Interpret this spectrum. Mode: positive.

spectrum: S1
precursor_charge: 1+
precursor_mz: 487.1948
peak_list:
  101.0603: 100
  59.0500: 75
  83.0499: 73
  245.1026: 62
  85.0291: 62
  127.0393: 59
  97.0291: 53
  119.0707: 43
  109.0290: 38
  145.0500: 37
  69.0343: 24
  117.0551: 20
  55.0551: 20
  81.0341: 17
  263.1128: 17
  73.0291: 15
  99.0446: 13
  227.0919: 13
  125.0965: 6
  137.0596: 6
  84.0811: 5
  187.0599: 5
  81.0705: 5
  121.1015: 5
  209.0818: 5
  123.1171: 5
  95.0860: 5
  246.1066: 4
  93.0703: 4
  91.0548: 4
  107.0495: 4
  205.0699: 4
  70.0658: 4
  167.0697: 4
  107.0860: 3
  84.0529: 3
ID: Small ions: 145.0500 C6H9O4+, 127.0393 C6H7O3+, 125.0965 C8H13O+, 121.1015 C9H13+, 119.0707 C5H11O3+, 117.0551 C5H9O3+, 109.0290 C6H5O2+, 101.0603 C5H9O2+, 99.0446 C5H7O2+, 97.0291 C5H5O2+, 85.0291 C4H5O2+, 84.0811 C5H10N+, 83.0499 C5H7O+, 81.0705 C6H9+, 81.0341 C5H5O+, 73.0291 C3H5O2+. Retention time: 818 s.

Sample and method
Species: Cyrtopodium glutiniferum
MS platform: Q Exactive Plus
Study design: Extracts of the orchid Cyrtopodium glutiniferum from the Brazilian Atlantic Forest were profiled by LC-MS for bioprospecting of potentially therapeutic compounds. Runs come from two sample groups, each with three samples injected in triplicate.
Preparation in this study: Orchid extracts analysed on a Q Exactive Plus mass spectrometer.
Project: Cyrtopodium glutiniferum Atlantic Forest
